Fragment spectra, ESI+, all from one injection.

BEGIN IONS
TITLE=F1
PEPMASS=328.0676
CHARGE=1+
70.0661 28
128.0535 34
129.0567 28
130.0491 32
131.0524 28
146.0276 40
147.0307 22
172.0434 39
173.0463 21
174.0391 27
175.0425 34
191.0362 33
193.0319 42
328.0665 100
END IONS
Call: Unknown. RT = 782 s

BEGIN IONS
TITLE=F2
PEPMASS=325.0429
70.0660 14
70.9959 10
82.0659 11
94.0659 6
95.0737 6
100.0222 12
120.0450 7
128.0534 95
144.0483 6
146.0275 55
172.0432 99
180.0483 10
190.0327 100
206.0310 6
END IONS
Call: Formula candidates: C12H13N4O3S2+ (88% of fragment height). Fragments with one fitting formula: 94.0659 C6H8N+, 82.0659 C5H8N+. RT = 776 s

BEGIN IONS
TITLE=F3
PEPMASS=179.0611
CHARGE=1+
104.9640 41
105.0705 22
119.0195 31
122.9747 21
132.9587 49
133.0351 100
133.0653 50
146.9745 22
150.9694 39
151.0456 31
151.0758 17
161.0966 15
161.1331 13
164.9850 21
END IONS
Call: Fragments with one fitting formula: 105.0705 C8H9+. RT = 780 s

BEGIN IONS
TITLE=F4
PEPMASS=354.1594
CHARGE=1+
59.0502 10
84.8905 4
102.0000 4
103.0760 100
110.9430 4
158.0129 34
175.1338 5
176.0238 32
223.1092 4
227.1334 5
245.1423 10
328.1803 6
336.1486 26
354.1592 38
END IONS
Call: Losses from the precursor: H2O to 336.1486. Fragments with one fitting formula: 103.0760 C5H11O2+. RT = 817 s

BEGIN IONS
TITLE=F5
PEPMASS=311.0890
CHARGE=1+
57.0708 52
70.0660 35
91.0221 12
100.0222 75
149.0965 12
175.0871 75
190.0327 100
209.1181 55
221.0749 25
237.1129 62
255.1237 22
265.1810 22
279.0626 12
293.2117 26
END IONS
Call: Formula candidates: C14H19N2O2S2+ (53% of fragment height). Losses from the precursor: CH4O to 279.0626. Fragments with one fitting formula: 149.0965 C10H13O+. RT = 774 s

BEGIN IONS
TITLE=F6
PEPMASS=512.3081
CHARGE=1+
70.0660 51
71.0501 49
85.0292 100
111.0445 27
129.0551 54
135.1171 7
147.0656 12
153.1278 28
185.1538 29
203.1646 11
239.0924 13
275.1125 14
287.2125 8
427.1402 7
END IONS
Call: Ion formula probably C23H46NO11+. RT = 816 s.
Fragment ions: 239.0924 = C12H15O5+; 203.1646 = C11H23O3+; 185.1538 = C11H21O2+; 153.1278 = C10H17O+; 147.0656 = C6H11O4+; 135.1171 = C10H15+; 129.0551 = C6H9O3+; 111.0445 = C6H7O2+; 85.0292 = C4H5O2+; 71.0501 = C4H7O+

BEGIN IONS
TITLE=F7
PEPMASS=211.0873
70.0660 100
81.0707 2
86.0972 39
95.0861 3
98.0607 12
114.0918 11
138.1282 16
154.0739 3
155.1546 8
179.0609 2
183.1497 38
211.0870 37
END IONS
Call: Ion formula probably C13H11N2O+. The call may need more than this one scan. RT = 782 s

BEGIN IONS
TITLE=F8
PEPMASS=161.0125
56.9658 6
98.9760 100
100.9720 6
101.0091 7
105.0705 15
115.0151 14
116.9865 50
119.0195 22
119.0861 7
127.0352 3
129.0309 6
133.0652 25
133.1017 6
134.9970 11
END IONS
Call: Likely magnesium adduct ion: MgC4H9O3S+. RT = 774 s

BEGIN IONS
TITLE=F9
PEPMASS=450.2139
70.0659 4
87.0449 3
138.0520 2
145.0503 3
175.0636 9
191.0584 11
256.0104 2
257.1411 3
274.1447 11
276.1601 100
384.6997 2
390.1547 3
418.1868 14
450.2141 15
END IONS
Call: Ion formula probably C23H32NO8+. RT = 779 s.
Fragment ions: 450.2141 = C23H32NO8+ precursor; 418.1868 = C22H28NO7+ (loss of CH4O); 276.1601 = C16H22NO3+; 274.1447 = C16H20NO3+; 191.0584 = C10H9NO3+•

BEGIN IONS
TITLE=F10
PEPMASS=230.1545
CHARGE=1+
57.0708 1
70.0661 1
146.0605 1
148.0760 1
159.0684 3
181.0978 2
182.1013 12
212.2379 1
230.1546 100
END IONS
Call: Ion formula probably C15H20NO+. RT = 804 s

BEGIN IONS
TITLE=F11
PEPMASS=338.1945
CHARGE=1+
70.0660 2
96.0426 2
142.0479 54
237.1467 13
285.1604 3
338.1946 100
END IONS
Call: Ion formula probably C16H29NNaO5+. RT = 811 s.
Fragment ions: 338.1946 = C16H29NNaO5+ precursor; 237.1467 = C12H22NaO3+; 142.0479 = C4H9NNaO3+; 70.0660 = C4H8N+

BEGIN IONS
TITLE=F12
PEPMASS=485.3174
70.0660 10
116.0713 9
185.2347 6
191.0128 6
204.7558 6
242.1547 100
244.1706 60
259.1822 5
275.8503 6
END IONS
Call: Ion formula probably C32H41N2O2+. RT = 806 s.
Structure candidates for C32H40N2O2 [M+H]+, most likely first: Nc1cc(C23CC4CC(C2)CC(C25CC6CC(CC(c7ccc(O)c(N)c7)(C6)C2)C5)(C4)C3)ccc1O, p=12%; not listed, p=88%
Fragment ions: 259.1822 = C16H23N2O+; 244.1706 = C16H22NO+; 242.1547 = C16H20NO+; 116.0713 = C5H10NO2+; 70.0660 = C4H8N+

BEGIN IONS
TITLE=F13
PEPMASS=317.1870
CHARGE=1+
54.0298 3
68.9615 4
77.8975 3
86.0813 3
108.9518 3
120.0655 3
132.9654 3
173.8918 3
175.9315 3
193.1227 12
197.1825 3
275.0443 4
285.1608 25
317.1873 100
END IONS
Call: Likely Amquinate, CCCc1cc2c(O)c(C(=O)OC)cnc2cc1N(CC)CC (C18H24N2O3, [M+H]+). RT = 787 s

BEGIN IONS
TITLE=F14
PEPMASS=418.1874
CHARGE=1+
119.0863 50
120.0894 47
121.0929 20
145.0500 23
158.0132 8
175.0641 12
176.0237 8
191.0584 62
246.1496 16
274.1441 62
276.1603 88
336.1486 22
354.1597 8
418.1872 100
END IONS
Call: Fragments with one fitting formula: 145.0500 C6H9O4+, 119.0863 C9H11+. RT = 819 s

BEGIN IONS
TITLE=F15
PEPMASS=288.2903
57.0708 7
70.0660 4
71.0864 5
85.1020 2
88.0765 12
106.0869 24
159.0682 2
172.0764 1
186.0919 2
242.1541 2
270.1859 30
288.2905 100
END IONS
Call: Composition C17H38NO2+; not identified further. RT = 810 s.
Fragment ions: 288.2905 = C17H38NO2+ precursor; 85.1020 = C6H13+; 71.0864 = C5H11+; 57.0708 = C4H9+

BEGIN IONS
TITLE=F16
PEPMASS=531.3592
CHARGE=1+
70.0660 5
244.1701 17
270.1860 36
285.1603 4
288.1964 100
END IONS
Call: Formula candidates: C34H47N2O3+ (89% of fragment height). The first would be C34H46N2O3 as [M+H]+. Assuming C34H47N2O3+: main product ions: 288.1964 C18H26NO2+, 285.1603 C17H21N2O2+, 270.1860 C18H24NO+, 244.1701 C16H22NO+, 70.0660 C4H8N+. RT = 807 s

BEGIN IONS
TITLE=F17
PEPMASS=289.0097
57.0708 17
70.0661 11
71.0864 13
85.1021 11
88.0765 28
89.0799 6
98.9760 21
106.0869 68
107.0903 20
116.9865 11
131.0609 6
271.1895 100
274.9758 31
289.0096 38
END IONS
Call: Fragments with one fitting formula: 88.0765 C4H10NO+, 85.1021 C6H13+. RT = 800 s

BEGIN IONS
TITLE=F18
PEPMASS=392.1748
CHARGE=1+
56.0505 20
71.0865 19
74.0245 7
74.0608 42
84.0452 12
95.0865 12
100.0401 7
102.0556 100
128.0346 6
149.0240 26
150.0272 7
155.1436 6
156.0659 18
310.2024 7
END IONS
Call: Formula candidates: C17H30NO7S+ (76% of fragment height). Assuming C17H30NO7S+: assigned ions: 310.2024 C17H28NO4+, 156.0659 C7H10NO3+, 155.1436 C10H19O+, 149.0240 C8H5O3+, 128.0346 C5H6NO3+, 102.0556 C4H8NO2+, 100.0401 C4H6NO2+, 95.0865 C7H11+, 84.0452 C4H6NO+, 74.0608 C3H8NO+, 74.0245 C2H4NO2+, 71.0865 C5H11+, 56.0505 C3H6N+. RT = 813 s

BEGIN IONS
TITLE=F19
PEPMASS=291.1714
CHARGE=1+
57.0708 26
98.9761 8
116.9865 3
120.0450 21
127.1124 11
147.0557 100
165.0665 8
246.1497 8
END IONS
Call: Ion C16H23N2O3+, likely [M+H]+ of C16H22N2O3; structure open. RT = 788 s.
Fragment ions: 246.1497 = C15H20NO2+ (loss of CH3NO); 165.0665 = C8H9N2O2+; 147.0557 = C8H7N2O+; 127.1124 = C8H15O+; 120.0450 = C7H6NO+; 57.0708 = C4H9+

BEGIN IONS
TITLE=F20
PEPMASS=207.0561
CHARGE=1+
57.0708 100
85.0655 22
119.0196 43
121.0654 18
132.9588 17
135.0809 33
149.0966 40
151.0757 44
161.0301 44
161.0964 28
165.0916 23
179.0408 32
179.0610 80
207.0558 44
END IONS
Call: Losses from the precursor: CO to 179.0610. Fragments with one fitting formula: 121.0654 C8H9O+. RT = 786 s

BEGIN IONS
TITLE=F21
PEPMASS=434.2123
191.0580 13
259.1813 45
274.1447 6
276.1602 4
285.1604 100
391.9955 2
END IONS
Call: Formula candidates: C22H32N3O4S+ (83% of fragment height). The first would be C22H31N3O4S as [M+H]+. Assuming C22H32N3O4S+: peaks explained: 285.1604 C17H21N2O2+, 276.1602 C16H22NO3+, 274.1447 C16H20NO3+, 259.1813 C16H23N2O+. RT = 791 s

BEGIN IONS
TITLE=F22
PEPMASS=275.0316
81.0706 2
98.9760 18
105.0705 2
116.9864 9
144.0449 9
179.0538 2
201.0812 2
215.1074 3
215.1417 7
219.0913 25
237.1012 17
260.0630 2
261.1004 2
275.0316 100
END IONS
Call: Fragments with one fitting formula: 105.0705 C8H9+, 81.0706 C6H9+. RT = 782 s

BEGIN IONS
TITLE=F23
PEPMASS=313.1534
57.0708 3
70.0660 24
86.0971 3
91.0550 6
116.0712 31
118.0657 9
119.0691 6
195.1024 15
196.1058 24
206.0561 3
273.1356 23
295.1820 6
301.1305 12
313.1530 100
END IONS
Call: Ion C16H22N2NaO3+, likely [M+Na]+ of C16H22N2O3; structure open. Another ion of the same compound would help confirm this. RT = 791 s.
Fragment ions: 313.1530 = C16H22N2NaO3+ precursor; 273.1356 = C14H20NNaO3+•; 195.1024 = C11H15O3+; 118.0657 = C8H8N+; 116.0712 = C5H10NO2+; 91.0550 = C7H7+; 86.0971 = C5H12N+; 70.0660 = C4H8N+; 57.0708 = C4H9+

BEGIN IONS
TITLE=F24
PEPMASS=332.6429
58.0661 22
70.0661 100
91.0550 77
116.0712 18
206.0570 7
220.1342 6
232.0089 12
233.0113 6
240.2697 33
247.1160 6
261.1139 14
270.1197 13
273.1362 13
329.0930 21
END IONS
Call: Fragments with one fitting formula: 116.0712 C5H10NO2+, 91.0550 C7H7+. RT = 786 s

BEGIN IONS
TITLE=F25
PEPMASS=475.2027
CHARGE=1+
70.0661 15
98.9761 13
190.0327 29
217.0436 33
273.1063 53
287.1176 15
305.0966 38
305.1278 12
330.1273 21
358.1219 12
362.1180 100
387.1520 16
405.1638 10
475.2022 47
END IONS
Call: Formula candidates: C23H31N4O5S+ (83% of fragment height). RT = 777 s

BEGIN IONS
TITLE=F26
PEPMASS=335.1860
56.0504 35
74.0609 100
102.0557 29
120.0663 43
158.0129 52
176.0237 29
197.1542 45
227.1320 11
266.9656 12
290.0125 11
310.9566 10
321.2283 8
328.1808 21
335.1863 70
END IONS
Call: Fragments with one fitting formula: 120.0663 C4H10NO3+, 102.0557 C4H8NO2+, 74.0609 C3H8NO+. RT = 817 s

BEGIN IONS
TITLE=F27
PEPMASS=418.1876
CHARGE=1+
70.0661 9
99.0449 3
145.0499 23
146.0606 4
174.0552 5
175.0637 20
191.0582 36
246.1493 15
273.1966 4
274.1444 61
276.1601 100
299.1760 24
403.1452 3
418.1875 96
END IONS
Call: Formula candidates: C22H28NO7+ (73% of fragment height). Assuming C22H28NO7+: fragments: 276.1601 C16H22NO3+, 274.1444 C16H20NO3+, 246.1493 C15H20NO2+, 174.0552 C10H8NO2+, 145.0499 C6H9O4+. RT = 777 s

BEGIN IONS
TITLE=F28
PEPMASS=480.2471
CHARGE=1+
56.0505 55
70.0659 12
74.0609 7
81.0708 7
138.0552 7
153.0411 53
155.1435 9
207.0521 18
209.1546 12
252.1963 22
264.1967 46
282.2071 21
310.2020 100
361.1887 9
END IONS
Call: Fragments with one fitting formula: 155.1435 C10H19O+, 138.0552 C7H8NO2+, 74.0609 C3H8NO+, 70.0659 C4H8N+. RT = 790 s

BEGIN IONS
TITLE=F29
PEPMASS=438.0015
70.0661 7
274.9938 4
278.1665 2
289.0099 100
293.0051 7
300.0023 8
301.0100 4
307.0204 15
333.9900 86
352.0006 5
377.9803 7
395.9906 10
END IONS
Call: Losses from the precursor: C2H2O to 395.9906. RT = 786 s

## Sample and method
Organism: Pseudomonas putida
Mass spectrometer: Q Exactive
Study design: Soil bacterial isolates from a citizen-science antibiotic discovery project were grown and extracted for LC-MS/MS. The dataset was used to mine non-ribosomal peptides by matching spectra to genomes. Runs are one per strain plus blanks or controls, with no treatment groups.
Preparation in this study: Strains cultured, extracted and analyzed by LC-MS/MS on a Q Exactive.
Strain: NA-1
Dataset: Tiny Earth JGI strains Batch 1
